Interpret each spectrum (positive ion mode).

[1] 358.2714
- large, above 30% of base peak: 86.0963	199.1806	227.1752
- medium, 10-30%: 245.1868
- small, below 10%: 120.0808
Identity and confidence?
C18H36N3O4+; most likely C18H35N3O4 as [M+H]+. No structure assigned. Eluted at 6.0 min.
Candidates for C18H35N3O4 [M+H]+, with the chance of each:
- Leu-leu-leu, CC(C)CC(N)C(=O)NC(CC(C)C)C(=O)NC(CC(C)C)C(=O)O (0.15)
- Ile-Ile-Ile, CCC(C)C(N)C(=O)NC(C(=O)NC(C(=O)O)C(C)CC)C(C)CC (0.04)
- none of these (0.81)

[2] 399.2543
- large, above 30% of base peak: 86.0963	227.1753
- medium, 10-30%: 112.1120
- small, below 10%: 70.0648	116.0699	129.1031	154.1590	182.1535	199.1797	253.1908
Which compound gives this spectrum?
By mass alone: 154.1590 C10H20N+, 116.0699 C5H10NO2+, 112.1120 C7H14N+, 86.0963 C5H12N+, 70.0648 C4H8N+. Eluted at 6.0 min.

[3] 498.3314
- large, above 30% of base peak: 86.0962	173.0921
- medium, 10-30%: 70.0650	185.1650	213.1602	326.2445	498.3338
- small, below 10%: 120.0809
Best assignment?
C24H44N5O6+; most likely C24H43N5O6 as [M+H]+. No structure assigned. Likely class: Polypeptides. Eluted at 5.7 min.

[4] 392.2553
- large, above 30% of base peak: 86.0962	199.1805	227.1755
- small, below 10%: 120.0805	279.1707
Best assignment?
[M+H]+ of C21H33N3O4; a weak lead is Leu-Leu-Phe, CC(C)CC(N)C(=O)NC(CC(C)C)C(=O)NC(Cc1ccccc1)C(=O)O or something close to it. Likely class: Polypeptides. Eluted at 6.6 min.
Candidates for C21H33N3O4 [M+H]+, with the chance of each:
- Leu-Leu-Phe, CC(C)CC(N)C(=O)NC(CC(C)C)C(=O)NC(Cc1ccccc1)C(=O)O (0.21)
- Ile-Leu-Phe, CCC(C)C(N)C(=O)NC(CC(C)C)C(=O)NC(Cc1ccccc1)C(=O)O (0.05)
- Leu-Ile-Phe, CCC(C)C(NC(=O)C(N)CC(C)C)C(=O)NC(Cc1ccccc1)C(=O)O (0.05)
- Ile-Ile-Phe, CCC(C)C(N)C(=O)NC(C(=O)NC(Cc1ccccc1)C(=O)O)C(C)CC (0.04)
- none of these (0.65)

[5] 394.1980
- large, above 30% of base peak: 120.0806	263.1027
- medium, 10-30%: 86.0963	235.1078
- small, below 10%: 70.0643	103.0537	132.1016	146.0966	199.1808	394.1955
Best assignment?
[M+H]+ of C19H27N3O6; a weak lead is Leu-Asp-Phe, CC(C)CC(N)C(=O)NC(CC(=O)O)C(=O)NC(Cc1ccccc1)C(=O)O or something close to it. Eluted at 6.2 min.

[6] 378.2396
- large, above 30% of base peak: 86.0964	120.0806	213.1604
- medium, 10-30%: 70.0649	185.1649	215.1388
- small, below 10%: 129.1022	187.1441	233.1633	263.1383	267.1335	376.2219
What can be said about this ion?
[M+H]+ of C20H31N3O4; a weak lead is Leu-Val-Phe, CC(C)CC(N)C(=O)NC(C(=O)NC(Cc1ccccc1)C(=O)O)C(C)C or something close to it. Likely class: Polypeptides. Eluted at 5.8 min.
Candidates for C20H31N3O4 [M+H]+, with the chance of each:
- Leu-Val-Phe, CC(C)CC(N)C(=O)NC(C(=O)NC(Cc1ccccc1)C(=O)O)C(C)C (0.18)
- Ile-Val-Phe, CCC(C)C(N)C(=O)NC(C(=O)NC(Cc1ccccc1)C(=O)O)C(C)C (0.09)
- Val-Ile-Phe, CCC(C)C(NC(=O)C(N)C(C)C)C(=O)NC(Cc1ccccc1)C(=O)O (0.03)
- none of these (0.70)

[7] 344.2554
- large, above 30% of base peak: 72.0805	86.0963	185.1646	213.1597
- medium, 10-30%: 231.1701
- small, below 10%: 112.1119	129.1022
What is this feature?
[M+H]+ of C17H33N3O4; a weak lead is Val-Leu-Ile, CCC(C)C(NC(=O)C(CC(C)C)NC(=O)C(N)C(C)C)C(=O)O or something close to it. Likely class: Polypeptides. Eluted at 6.0 min.
Candidates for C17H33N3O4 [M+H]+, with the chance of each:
- Val-Ile-Ile, CCC(C)C(NC(=O)C(NC(=O)C(N)C(C)C)C(C)CC)C(=O)O (0.06)
- Val-Ile-Leu, CCC(C)C(NC(=O)C(N)C(C)C)C(=O)NC(CC(C)C)C(=O)O (0.04)
- Val-Leu-Ile, CCC(C)C(NC(=O)C(CC(C)C)NC(=O)C(N)C(C)C)C(=O)O (0.03)
- none of these (0.87)

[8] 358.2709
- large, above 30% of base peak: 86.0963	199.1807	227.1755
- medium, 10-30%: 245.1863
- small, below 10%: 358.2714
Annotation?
C18H36N3O4+; most likely C18H35N3O4 as [M+H]+. No structure assigned. Eluted at 6.3 min.
Candidates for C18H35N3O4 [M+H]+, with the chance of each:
- Leu-leu-leu, CC(C)CC(N)C(=O)NC(CC(C)C)C(=O)NC(CC(C)C)C(=O)O (0.15)
- Ile-Ile-Ile, CCC(C)C(N)C(=O)NC(C(=O)NC(C(=O)O)C(C)CC)C(C)CC (0.04)
- none of these (0.81)

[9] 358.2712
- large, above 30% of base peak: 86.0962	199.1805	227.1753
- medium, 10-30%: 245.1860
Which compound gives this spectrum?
C18H36N3O4+; most likely C18H35N3O4 as [M+H]+. No structure assigned. Eluted at 6.2 min.
Candidates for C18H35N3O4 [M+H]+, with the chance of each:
- Leu-leu-leu, CC(C)CC(N)C(=O)NC(CC(C)C)C(=O)NC(CC(C)C)C(=O)O (0.15)
- Ile-Ile-Ile, CCC(C)C(N)C(=O)NC(C(=O)NC(C(=O)O)C(C)CC)C(C)CC (0.04)
- none of these (0.81)

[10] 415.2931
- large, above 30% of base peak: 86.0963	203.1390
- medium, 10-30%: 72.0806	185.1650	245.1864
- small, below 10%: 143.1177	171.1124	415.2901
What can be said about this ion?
Best ion formula, uncertain: C20H39N4O5+. Eluted at 5.9 min.

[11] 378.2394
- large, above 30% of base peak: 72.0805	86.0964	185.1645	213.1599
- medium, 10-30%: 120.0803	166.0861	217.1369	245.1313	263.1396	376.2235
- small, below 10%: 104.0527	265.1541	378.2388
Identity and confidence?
[M+H]+ of C20H31N3O4; a weak lead is Leu-Val-Phe, CC(C)CC(N)C(=O)NC(C(=O)NC(Cc1ccccc1)C(=O)O)C(C)C or something close to it. Likely class: Polypeptides. Eluted at 6.0 min.
Candidates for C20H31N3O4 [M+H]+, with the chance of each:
- Leu-Val-Phe, CC(C)CC(N)C(=O)NC(C(=O)NC(Cc1ccccc1)C(=O)O)C(C)C (0.18)
- Ile-Val-Phe, CCC(C)C(N)C(=O)NC(C(=O)NC(Cc1ccccc1)C(=O)O)C(C)C (0.09)
- Val-Ile-Phe, CCC(C)C(NC(=O)C(N)C(C)C)C(=O)NC(Cc1ccccc1)C(=O)O (0.03)
- none of these (0.70)

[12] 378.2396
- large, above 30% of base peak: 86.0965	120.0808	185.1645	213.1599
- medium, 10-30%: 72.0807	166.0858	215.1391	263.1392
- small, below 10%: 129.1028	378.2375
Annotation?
[M+H]+ of C20H31N3O4; a weak lead is Leu-Val-Phe, CC(C)CC(N)C(=O)NC(C(=O)NC(Cc1ccccc1)C(=O)O)C(C)C or something close to it. Likely class: Polypeptides. Eluted at 5.8 min.
Candidates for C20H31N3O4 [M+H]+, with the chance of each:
- Leu-Val-Phe, CC(C)CC(N)C(=O)NC(C(=O)NC(Cc1ccccc1)C(=O)O)C(C)C (0.18)
- Ile-Val-Phe, CCC(C)C(N)C(=O)NC(C(=O)NC(Cc1ccccc1)C(=O)O)C(C)C (0.09)
- Val-Ile-Phe, CCC(C)C(NC(=O)C(N)C(C)C)C(=O)NC(Cc1ccccc1)C(=O)O (0.03)
- none of these (0.70)

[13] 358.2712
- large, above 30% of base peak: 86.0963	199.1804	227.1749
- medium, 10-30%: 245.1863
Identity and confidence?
C18H36N3O4+; most likely C18H35N3O4 as [M+H]+. No structure assigned. Eluted at 6.0 min.
Candidates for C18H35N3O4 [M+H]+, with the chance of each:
- Leu-leu-leu, CC(C)CC(N)C(=O)NC(CC(C)C)C(=O)NC(CC(C)C)C(=O)O (0.15)
- Ile-Ile-Ile, CCC(C)C(N)C(=O)NC(C(=O)NC(C(=O)O)C(C)CC)C(C)CC (0.04)
- none of these (0.81)

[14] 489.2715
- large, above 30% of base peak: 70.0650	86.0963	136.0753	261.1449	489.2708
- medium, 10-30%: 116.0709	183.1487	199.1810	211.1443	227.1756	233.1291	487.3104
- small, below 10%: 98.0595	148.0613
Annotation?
[M+H]+ of C25H36N4O6; a weak lead is CC(C)CC(N)C(=O)N1CCCC1C(=O)NC(Cc1ccc(O)cc1)C(=O)N1CCCC1C(=O)O or something close to it. Likely class: Polypeptides. A better scan would help confirm this. Eluted at 5.7 min.
Candidates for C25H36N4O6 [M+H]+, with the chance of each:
- CC(C)CC(N)C(=O)N1CCCC1C(=O)NC(Cc1ccc(O)cc1)C(=O)N1CCCC1C(=O)O (0.57)
- CCC(C)C(N)C(=O)N1CCCC1C(=O)NC(Cc1ccc(O)cc1)C(=O)N1CCCC1C(=O)O (in silico) (0.03)
- none of these (0.40)

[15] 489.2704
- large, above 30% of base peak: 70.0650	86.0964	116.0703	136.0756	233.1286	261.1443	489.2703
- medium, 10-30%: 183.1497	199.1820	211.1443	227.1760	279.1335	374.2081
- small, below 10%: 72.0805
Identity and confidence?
Best ion formula, uncertain: C25H37N4O6+. A better scan would help confirm this. Eluted at 5.7 min.
Candidates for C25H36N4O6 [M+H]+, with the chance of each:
- CC(C)CC(N)C(=O)N1CCCC1C(=O)NC(Cc1ccc(O)cc1)C(=O)N1CCCC1C(=O)O (0.29)
- none of these (0.71)

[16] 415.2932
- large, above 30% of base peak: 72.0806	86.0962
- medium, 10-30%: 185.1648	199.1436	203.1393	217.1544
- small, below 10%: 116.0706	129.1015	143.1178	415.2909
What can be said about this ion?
Best ion formula, uncertain: C20H39N4O5+. Eluted at 5.7 min.

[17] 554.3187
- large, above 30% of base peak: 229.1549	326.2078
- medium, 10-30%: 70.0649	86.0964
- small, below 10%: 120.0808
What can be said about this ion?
Best ion formula, uncertain: C26H44N5O8+. Eluted at 6.3 min.

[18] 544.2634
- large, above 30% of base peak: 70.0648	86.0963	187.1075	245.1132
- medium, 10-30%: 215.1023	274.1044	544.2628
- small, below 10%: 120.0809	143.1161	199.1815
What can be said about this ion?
By mass alone: 120.0809 C8H10N+, 86.0963 C5H12N+, 70.0648 C4H8N+. Eluted at 6.6 min.

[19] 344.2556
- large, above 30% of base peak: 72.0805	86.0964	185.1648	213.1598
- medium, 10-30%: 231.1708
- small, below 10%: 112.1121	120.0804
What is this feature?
[M+H]+ of C17H33N3O4; a weak lead is Val-Leu-Ile, CCC(C)C(NC(=O)C(CC(C)C)NC(=O)C(N)C(C)C)C(=O)O or something close to it. Likely class: Polypeptides. Eluted at 5.9 min.
Candidates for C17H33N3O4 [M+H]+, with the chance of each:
- Val-Ile-Ile, CCC(C)C(NC(=O)C(NC(=O)C(N)C(C)C)C(C)CC)C(=O)O (0.06)
- Val-Ile-Leu, CCC(C)C(NC(=O)C(N)C(C)C)C(=O)NC(CC(C)C)C(=O)O (0.04)
- Val-Leu-Ile, CCC(C)C(NC(=O)C(CC(C)C)NC(=O)C(N)C(C)C)C(=O)O (0.03)
- none of these (0.87)

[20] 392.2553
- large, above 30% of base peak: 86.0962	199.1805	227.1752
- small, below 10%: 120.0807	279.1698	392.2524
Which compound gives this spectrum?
[M+H]+ of C21H33N3O4; a weak lead is Leu-Leu-Phe, CC(C)CC(N)C(=O)NC(CC(C)C)C(=O)NC(Cc1ccccc1)C(=O)O or something close to it. Likely class: Polypeptides. Eluted at 6.6 min.
Candidates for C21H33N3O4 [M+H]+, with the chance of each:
- Leu-Leu-Phe, CC(C)CC(N)C(=O)NC(CC(C)C)C(=O)NC(Cc1ccccc1)C(=O)O (0.21)
- Ile-Leu-Phe, CCC(C)C(N)C(=O)NC(CC(C)C)C(=O)NC(Cc1ccccc1)C(=O)O (0.05)
- Leu-Ile-Phe, CCC(C)C(NC(=O)C(N)CC(C)C)C(=O)NC(Cc1ccccc1)C(=O)O (0.05)
- Ile-Ile-Phe, CCC(C)C(N)C(=O)NC(C(=O)NC(Cc1ccccc1)C(=O)O)C(C)CC (0.04)
- none of these (0.65)

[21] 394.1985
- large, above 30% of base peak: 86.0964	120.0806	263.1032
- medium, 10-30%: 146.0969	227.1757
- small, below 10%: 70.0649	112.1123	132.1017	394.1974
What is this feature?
[M+H]+ of C19H27N3O6; a weak lead is Leu-Asp-Phe, CC(C)CC(N)C(=O)NC(CC(=O)O)C(=O)NC(Cc1ccccc1)C(=O)O or something close to it. Eluted at 6.2 min.

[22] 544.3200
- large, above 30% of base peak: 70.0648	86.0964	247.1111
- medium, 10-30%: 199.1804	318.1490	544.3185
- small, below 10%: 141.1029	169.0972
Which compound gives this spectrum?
By mass alone: 86.0964 C5H12N+, 70.0648 C4H8N+. Eluted at 6.2 min.

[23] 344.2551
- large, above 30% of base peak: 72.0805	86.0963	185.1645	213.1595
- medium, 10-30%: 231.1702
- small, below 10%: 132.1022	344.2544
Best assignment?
[M+H]+ of C17H33N3O4; a weak lead is Val-Leu-Ile, CCC(C)C(NC(=O)C(CC(C)C)NC(=O)C(N)C(C)C)C(=O)O or something close to it. Likely class: Polypeptides. Eluted at 5.7 min.
Candidates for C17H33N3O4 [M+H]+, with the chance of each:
- Val-Ile-Ile, CCC(C)C(NC(=O)C(NC(=O)C(N)C(C)C)C(C)CC)C(=O)O (0.06)
- Val-Ile-Leu, CCC(C)C(NC(=O)C(N)C(C)C)C(=O)NC(CC(C)C)C(=O)O (0.04)
- Val-Leu-Ile, CCC(C)C(NC(=O)C(CC(C)C)NC(=O)C(N)C(C)C)C(=O)O (0.03)
- none of these (0.87)

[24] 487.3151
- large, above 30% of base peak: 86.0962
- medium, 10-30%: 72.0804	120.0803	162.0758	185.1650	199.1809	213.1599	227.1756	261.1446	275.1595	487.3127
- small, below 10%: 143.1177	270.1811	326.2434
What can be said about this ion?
By mass alone: 143.1177 C7H15N2O+, 120.0803 C8H10N+, 86.0962 C5H12N+, 72.0804 C4H10N+. Eluted at 6.1 min.

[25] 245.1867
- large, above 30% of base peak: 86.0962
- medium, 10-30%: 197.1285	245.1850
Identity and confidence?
Likely Leucylleucine, CC(C)CC(N)C(=O)NC(CC(C)C)C(=O)O or a close isomer (C12H24N2O3, [M+H]+). Likely class: Carboxylic acids and derivatives. Eluted at 6.0 min.
Candidates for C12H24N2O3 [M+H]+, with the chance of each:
- Leucylleucine, CC(C)CC(N)C(=O)NC(CC(C)C)C(=O)O (0.38)
- H-Leu-Ile-OH, CCC(C)C(NC(=O)C(N)CC(C)C)C(=O)O (0.05)
- none of these (0.57)

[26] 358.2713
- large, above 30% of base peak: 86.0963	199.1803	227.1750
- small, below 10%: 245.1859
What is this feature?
C18H36N3O4+; most likely C18H35N3O4 as [M+H]+. No structure assigned. Eluted at 6.0 min.
Candidates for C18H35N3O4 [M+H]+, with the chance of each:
- Leu-leu-leu, CC(C)CC(N)C(=O)NC(CC(C)C)C(=O)NC(CC(C)C)C(=O)O (0.15)
- Ile-Ile-Ile, CCC(C)C(N)C(=O)NC(C(=O)NC(C(=O)O)C(C)CC)C(C)CC (0.04)
- none of these (0.81)

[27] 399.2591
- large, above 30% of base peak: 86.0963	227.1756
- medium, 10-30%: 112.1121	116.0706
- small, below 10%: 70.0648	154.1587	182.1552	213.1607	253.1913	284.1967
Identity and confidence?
By mass alone: 154.1587 C10H20N+, 116.0706 C5H10NO2+, 112.1121 C7H14N+, 86.0963 C5H12N+, 70.0648 C4H8N+. Eluted at 6.0 min.

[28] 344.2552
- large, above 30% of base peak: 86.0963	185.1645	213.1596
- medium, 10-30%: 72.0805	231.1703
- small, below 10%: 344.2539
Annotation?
[M+H]+ of C17H33N3O4; a weak lead is Val-Leu-Ile, CCC(C)C(NC(=O)C(CC(C)C)NC(=O)C(N)C(C)C)C(=O)O or something close to it. Likely class: Polypeptides. Eluted at 5.7 min.
Candidates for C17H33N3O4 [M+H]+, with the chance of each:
- Val-Ile-Ile, CCC(C)C(NC(=O)C(NC(=O)C(N)C(C)C)C(C)CC)C(=O)O (0.06)
- Val-Ile-Leu, CCC(C)C(NC(=O)C(N)C(C)C)C(=O)NC(CC(C)C)C(=O)O (0.04)
- Val-Leu-Ile, CCC(C)C(NC(=O)C(CC(C)C)NC(=O)C(N)C(C)C)C(=O)O (0.03)
- none of these (0.87)

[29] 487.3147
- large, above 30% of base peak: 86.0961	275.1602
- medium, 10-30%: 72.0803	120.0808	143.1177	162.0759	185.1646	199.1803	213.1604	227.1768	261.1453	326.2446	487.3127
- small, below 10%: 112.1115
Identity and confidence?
Candidate ion formulas, none certain: C26H44N2NaO5+ (100% of fragment height). By mass alone: 143.1177 C7H15N2O+, 120.0808 C8H10N+, 112.1115 C7H14N+, 86.0961 C5H12N+, 72.0803 C4H10N+. Eluted at 6.1 min.

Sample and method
Sample origin: Vibrio
MS platform: impact II
Preparation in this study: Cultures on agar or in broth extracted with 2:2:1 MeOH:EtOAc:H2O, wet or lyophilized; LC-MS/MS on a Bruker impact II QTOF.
Extract: Wet
Strain: Of-T7-21
Medium: agar
Study: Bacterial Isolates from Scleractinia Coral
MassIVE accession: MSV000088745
